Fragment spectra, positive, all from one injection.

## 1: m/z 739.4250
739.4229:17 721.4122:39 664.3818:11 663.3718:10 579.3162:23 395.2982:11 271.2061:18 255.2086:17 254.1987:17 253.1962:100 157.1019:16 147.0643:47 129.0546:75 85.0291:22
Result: Ion formula probably C34H63N2O15+. Estimated probability 0.53. Eluted at 4.1 min.
Peak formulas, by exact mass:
  85.0291 C4H5O2+
  129.0546 C6H9O3+
  157.1019 C12H13+
  253.1962 C19H25+
  255.2086 C14H27N2O2+
  271.2061 C19H27O+
  579.3162 C26H47N2O12+
  663.3718 C31H55N2O13+
  664.3818 C31H56N2O13+•
  721.4122 C34H61N2O14+
  739.4229 C34H63N2O15+ (precursor)

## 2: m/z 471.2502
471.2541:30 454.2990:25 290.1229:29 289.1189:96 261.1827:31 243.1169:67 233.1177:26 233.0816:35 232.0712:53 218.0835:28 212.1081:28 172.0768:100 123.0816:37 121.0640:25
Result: Likely formula C26H34N2O6 ([M+H]+, ion C26H35N2O6+). This scan alone may not settle the call. Estimated probability 0.78. Eluted at 4.3 min.
Peak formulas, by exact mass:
  172.0768 C11H10NO+
  212.1081 C14H14NO+
  233.0816 C13H13O4+
  233.1177 C14H17O3+
  243.1169 C19H15+
  261.1827 C12H25N2O4+
  289.1189 C15H17N2O4+
  471.2541 C26H35N2O6+ (precursor)

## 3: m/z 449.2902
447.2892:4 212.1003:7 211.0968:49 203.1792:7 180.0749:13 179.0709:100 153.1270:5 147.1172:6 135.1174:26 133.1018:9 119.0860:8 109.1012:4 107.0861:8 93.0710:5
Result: [M+H]+ of C26H40O6; best candidate, uncertain: COC(=O)C1=C(C)C(C)(CC=C(C)CCC=C(C)CCC(O)C(C)(C)O)C(O)=C(C)C1=O. Likely class: Prenol lipids. Estimated probability 0.62. Eluted at 4.3 min.
Chance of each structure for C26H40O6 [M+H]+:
  0.62 COC(=O)C1=C(C)C(C)(CC=C(C)CCC=C(C)CCC(O)C(C)(C)O)C(O)=C(C)C1=O
  0.07 COC(=O)C1=C(C)C(C)(CC=C(C)CCC2C(C)(O)CCC(O)C2(C)C)C(=O)C(C)=C1O
  0.31 none of these
Peak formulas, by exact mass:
  93.0710 C7H9+
  107.0861 C8H11+
  119.0860 C9H11+
  133.1018 C10H13+
  135.1174 C10H15+
  147.1172 C11H15+
  179.0709 C10H11O3+
  211.0968 C11H15O4+

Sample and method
Organism: Acrodontium salmoneum
MS platform: impact HD
Preparation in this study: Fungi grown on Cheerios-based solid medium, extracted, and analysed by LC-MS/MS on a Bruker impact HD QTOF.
Material: fungal culture extract
Medium: Cheerios-based medium
Dataset: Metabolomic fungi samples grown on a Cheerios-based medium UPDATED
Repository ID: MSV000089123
